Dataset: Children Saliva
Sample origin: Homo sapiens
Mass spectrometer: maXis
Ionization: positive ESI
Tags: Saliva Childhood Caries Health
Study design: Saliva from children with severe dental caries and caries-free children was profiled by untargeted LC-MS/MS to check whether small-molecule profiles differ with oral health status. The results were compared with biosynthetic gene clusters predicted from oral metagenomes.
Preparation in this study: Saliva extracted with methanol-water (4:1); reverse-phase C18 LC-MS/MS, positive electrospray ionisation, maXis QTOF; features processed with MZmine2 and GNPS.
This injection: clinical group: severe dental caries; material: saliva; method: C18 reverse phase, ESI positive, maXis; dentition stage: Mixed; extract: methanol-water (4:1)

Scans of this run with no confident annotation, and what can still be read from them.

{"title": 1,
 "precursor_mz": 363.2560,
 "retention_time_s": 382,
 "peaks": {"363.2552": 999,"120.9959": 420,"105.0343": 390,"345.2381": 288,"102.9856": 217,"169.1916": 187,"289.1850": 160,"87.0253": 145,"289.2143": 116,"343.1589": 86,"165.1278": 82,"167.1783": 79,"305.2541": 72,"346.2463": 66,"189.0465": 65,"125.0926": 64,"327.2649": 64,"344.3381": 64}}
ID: Tentative composition C19H39O4S+. A better scan would help confirm this.

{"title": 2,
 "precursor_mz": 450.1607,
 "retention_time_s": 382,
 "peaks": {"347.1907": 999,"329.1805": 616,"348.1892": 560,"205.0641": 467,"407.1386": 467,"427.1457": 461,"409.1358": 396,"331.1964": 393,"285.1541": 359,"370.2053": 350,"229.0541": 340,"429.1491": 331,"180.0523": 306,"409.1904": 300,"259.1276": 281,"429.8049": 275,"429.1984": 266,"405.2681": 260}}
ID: Mass differences fit SO3 to 370.2053.

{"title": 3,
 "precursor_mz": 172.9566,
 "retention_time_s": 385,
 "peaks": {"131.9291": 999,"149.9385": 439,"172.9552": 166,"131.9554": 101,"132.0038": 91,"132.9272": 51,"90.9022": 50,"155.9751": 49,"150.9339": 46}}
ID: Reads as inorganic or metal-containing ion. Estimated probability 0.80.

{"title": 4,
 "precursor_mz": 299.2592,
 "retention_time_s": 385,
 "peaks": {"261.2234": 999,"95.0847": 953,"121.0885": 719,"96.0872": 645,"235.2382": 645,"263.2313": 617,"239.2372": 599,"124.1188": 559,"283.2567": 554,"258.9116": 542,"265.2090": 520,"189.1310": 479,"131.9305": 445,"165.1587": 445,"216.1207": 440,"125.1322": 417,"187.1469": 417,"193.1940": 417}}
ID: Mass differences fit C2H4O2 to 239.2372. Small ions: 125.1322 C9H17+.

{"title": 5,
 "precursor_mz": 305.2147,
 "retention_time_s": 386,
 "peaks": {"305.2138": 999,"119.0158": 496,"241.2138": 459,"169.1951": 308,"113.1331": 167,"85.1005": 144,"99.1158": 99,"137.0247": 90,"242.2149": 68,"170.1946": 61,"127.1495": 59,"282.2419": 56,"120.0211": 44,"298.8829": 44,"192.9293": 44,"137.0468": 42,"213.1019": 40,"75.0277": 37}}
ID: Ion C16H33O3S+, likely [M+H]+ of C16H32O3S; structure open. A better scan would help confirm this. Estimated probability 0.89.
Annotated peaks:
- 305.2138 C16H33O3S+ precursor
- 169.1951 C12H25+
- 119.0158 C4H7O2S+
- 113.1331 C8H17+
- 99.1158 C7H15+
- 85.1005 C6H13+

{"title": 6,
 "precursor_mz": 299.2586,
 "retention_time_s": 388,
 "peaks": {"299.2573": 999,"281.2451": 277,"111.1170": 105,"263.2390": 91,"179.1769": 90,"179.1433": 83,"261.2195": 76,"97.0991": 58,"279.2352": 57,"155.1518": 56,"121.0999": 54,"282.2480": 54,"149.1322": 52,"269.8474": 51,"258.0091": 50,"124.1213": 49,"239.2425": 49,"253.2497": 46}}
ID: Ion formula C18H35O3+; adduct and structure open.

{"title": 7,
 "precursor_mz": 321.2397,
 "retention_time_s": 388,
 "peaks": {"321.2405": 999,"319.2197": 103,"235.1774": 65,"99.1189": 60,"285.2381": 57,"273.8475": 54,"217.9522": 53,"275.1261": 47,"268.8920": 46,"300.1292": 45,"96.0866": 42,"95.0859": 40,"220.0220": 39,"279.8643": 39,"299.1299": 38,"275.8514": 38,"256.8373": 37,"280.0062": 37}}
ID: Ion formula C18H34NaO3+; adduct and structure open. This ion alone may not settle the call.

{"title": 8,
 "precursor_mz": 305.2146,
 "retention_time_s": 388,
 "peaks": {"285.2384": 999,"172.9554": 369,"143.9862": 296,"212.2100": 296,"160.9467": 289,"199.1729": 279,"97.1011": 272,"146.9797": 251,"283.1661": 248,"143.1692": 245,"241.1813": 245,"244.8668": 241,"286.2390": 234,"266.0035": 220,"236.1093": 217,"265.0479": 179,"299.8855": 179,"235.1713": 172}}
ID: Ion formula C16H33O3S+; adduct and structure open. A better scan would help confirm this. Much of the strong signal is not assigned to this ion.
